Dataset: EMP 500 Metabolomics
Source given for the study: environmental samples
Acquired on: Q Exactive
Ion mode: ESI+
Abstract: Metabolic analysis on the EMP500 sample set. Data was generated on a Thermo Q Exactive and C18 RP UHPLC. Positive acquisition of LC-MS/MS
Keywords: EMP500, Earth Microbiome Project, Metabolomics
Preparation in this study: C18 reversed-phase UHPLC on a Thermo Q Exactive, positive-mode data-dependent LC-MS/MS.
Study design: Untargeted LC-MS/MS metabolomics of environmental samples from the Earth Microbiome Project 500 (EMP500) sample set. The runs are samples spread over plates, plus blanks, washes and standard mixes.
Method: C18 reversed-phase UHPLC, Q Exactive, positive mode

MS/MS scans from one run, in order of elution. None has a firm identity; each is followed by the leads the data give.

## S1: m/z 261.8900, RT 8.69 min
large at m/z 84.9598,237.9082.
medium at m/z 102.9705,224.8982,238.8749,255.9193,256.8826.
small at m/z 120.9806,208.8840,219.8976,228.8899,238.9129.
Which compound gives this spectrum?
Likely inorganic or metal-containing ion. (p = 0.80)

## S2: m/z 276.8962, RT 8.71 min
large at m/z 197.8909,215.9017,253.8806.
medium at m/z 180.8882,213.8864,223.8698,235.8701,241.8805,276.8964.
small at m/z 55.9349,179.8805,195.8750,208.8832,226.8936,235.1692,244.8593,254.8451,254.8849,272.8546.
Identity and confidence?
Likely inorganic or metal-containing ion. (p = 0.80)

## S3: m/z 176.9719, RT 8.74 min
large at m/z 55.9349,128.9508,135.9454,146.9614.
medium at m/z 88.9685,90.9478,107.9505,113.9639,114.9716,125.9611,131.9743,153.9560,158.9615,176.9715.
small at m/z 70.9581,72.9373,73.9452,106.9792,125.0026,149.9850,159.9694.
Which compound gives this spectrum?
Likely inorganic or metal-containing ion. (p = 0.80)

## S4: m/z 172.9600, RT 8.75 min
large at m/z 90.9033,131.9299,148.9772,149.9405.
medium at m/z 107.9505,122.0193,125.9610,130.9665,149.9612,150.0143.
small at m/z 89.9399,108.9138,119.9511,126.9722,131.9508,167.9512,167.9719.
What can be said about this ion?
Likely inorganic or metal-containing ion. (p = 0.80)

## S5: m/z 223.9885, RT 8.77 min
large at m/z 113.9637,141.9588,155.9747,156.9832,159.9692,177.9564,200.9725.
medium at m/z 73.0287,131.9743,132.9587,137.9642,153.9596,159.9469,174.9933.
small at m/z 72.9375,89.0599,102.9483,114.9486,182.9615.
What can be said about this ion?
Likely inorganic or metal-containing ion. (p = 0.80)

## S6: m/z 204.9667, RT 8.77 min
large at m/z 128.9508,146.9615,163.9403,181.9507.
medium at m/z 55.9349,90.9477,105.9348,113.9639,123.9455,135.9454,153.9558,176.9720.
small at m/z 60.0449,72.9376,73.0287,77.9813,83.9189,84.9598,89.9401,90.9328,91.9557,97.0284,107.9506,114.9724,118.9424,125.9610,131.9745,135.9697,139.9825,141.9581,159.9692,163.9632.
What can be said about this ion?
Likely inorganic or metal-containing ion. (p = 0.80)

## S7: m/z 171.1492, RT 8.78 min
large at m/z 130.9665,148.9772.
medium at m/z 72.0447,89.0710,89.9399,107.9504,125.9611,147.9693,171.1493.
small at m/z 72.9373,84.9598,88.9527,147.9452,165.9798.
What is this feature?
Ion formula probably C9H19N2O+. Some main peaks are unassigned, so the spectrum may be mixed.

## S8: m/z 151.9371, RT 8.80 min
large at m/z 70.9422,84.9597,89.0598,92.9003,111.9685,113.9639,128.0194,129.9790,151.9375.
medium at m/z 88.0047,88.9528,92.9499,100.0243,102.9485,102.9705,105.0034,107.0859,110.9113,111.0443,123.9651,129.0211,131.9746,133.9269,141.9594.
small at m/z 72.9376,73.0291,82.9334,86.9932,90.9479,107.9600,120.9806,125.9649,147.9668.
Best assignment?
Likely inorganic or metal-containing ion. (p = 0.80)

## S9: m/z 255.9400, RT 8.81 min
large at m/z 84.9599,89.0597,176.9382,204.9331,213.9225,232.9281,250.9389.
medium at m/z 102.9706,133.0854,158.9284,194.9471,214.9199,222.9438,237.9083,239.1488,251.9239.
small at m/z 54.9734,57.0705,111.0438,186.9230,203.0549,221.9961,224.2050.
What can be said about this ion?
Likely inorganic or metal-containing ion. (p = 0.80)

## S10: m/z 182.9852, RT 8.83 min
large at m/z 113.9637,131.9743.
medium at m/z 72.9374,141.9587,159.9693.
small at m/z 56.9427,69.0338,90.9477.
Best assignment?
Likely inorganic or metal-containing ion. (p = 0.80)

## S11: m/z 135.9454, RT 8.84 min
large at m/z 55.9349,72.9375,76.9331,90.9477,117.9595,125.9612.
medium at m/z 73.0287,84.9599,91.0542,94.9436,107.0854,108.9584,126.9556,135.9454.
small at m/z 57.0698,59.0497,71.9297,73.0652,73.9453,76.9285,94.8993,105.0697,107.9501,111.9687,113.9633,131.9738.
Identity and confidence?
Likely inorganic or metal-containing ion. (p = 0.80)

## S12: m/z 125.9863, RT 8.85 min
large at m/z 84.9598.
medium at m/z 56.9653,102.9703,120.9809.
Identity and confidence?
Likely calcium adduct ion: CaC3H4NO2+. (p = 0.65)

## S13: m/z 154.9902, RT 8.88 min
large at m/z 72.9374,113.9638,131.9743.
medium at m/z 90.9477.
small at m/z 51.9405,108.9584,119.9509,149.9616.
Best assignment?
Likely inorganic or metal-containing ion. (p = 0.80)

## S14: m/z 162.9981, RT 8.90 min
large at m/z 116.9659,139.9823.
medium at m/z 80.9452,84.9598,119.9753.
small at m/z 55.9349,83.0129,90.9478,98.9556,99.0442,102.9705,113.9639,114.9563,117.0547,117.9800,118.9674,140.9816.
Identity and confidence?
Likely inorganic or metal-containing ion. This scan alone may not settle the call. (p = 0.78)

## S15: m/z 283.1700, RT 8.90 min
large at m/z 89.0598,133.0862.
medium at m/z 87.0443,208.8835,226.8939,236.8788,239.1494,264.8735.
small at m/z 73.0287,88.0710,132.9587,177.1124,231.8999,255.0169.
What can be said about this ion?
Ion formula probably C19H23O2+. This spectrum alone may not be enough to confirm it. Some main peaks are unassigned, so the spectrum may be mixed.

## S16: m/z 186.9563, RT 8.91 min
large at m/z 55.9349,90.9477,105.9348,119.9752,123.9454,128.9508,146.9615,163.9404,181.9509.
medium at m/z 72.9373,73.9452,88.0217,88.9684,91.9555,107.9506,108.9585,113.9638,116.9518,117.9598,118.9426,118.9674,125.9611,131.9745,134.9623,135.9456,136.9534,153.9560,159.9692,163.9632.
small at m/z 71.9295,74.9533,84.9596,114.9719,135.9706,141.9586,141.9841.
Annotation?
Likely inorganic or metal-containing ion. (p = 0.80)
